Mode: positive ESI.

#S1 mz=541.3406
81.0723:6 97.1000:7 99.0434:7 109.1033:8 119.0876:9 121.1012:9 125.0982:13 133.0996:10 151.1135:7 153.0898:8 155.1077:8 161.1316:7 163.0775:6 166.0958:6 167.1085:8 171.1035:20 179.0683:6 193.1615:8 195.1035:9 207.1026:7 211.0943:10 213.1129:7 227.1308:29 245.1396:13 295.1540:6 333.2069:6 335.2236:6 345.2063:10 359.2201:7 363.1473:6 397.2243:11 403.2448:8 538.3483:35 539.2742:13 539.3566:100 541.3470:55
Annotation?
Small ions: 167.1085 C10H15O2+, 151.1135 C10H15O+. RT 7.6 min.

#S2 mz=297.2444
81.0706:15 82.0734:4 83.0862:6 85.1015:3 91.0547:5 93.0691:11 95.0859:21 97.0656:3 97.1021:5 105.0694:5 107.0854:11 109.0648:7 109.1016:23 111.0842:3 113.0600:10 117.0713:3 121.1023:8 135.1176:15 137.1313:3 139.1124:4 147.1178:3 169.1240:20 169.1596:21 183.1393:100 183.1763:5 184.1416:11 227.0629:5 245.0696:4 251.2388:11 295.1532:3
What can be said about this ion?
Ion formula probably C18H33O3+. (p = 0.90). RT 7.6 min.
Peak assignments: 251.2388: C17H31O+ (loss of CH2O2) | 183.1763: C12H23O+ | 183.1393: C11H19O2+ | 169.1596: C11H21O+ | 169.1240: C10H17O2+ | 135.1176: C10H15+ | 121.1023: C9H13+ | 113.0600: C6H9O2+ | 109.1016: C8H13+ | 109.0648: C7H9O+ | 107.0854: C8H11+ | 105.0694: C8H9+ | 97.1021: C7H13+ | 95.0859: C7H11+ | 93.0691: C7H9+ | 91.0547: C7H7+ | 83.0862: C6H11+ | 81.0706: C6H9+

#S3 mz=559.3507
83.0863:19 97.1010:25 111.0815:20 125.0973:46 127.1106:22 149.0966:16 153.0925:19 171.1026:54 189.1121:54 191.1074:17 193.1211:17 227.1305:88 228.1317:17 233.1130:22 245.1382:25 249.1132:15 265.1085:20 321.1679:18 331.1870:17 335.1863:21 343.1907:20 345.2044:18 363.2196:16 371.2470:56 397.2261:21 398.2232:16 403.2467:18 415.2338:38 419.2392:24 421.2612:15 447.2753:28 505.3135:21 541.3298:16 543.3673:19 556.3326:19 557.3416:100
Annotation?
The ion is C29H51O10+. Class: Glycerolipids. This scan alone may not settle the call. (p = 0.92). RT 7.6 min.
Peak assignments: 447.2753: C26H39O6+ | 415.2338: C21H35O8+ | 397.2261: C21H33O7+ | 371.2470: C20H35O6+ | 265.1085: C14H17O5+ | 249.1132: C14H17O4+ | 245.1382: C12H21O5+ | 227.1305: C12H19O4+ | 191.1074: C12H15O2+ | 189.1121: C9H17O4+ | 171.1026: C9H15O3+ | 153.0925: C9H13O2+ | 149.0966: C10H13O+ | 111.0815: C7H11O+ | 97.1010: C7H13+ | 83.0863: C6H11+

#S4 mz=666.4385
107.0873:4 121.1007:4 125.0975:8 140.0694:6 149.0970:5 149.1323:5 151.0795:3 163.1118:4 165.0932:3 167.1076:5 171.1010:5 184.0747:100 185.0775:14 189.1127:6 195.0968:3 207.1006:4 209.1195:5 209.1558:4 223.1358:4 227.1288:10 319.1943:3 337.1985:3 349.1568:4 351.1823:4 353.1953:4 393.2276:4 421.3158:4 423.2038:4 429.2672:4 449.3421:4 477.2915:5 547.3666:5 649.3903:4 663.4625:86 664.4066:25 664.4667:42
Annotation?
Ion formula probably C33H65NO10P+. This scan alone may not settle the call. RT 7.7 min.

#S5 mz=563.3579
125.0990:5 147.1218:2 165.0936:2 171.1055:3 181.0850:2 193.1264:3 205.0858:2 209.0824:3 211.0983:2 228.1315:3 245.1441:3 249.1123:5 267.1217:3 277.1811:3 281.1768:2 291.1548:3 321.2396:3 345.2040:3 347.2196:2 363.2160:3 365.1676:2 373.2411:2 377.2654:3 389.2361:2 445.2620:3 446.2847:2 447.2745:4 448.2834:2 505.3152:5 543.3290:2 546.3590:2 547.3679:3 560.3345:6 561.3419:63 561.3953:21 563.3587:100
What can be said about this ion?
Ion formula probably C30H52NaO8+. This scan alone may not settle the call. RT 7.7 min.

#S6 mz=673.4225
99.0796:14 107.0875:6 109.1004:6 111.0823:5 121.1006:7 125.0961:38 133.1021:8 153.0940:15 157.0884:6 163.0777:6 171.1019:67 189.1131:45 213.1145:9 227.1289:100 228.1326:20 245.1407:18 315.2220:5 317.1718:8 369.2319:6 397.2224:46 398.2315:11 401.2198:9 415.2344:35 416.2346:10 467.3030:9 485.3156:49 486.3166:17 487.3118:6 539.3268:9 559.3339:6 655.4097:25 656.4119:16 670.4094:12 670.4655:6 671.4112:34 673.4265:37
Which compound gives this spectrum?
Precursor loses H2O to 655.4097. Small ions: 133.1021 C10H13+. RT 8.0 min.

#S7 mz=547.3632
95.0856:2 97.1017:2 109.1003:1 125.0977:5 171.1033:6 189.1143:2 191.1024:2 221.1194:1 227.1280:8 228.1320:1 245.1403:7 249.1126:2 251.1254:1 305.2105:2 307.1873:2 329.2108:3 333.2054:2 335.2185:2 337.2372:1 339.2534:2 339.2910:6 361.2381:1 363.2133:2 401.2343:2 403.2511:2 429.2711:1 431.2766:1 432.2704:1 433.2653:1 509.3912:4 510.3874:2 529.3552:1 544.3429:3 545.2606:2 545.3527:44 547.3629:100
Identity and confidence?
Candidate ion formulas, none certain: C32H51O7+, score 0.88. Under C32H51O7+: fragments: 403.2511 C24H35O5+, 339.2910 C21H39O3+, 339.2534 C20H35O4+, 333.2054 C20H29O4+, 329.2108 C21H29O3+, 305.2105 C19H29O3+, 245.1403 C12H21O5+, 227.1280 C12H19O4+, 189.1143 C9H17O4+, 171.1033 C9H15O3+, 97.1017 C7H13+, 95.0856 C7H11+. RT 8.0 min.

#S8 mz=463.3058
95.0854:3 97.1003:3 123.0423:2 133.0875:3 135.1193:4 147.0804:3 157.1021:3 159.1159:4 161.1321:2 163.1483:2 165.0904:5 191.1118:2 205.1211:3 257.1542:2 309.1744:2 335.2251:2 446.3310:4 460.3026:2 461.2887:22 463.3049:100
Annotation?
Small ions: 157.1021 C12H13+, 97.1003 C7H13+. RT 8.0 min.

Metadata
Sample origin: Homo sapiens
Acquired on: maXis
Preparation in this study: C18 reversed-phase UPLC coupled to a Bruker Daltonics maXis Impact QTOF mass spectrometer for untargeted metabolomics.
Method: C18 RP-UPLC, Bruker maXis Impact
Dataset: ONR Fecal match - ONR Plasma match
MassIVE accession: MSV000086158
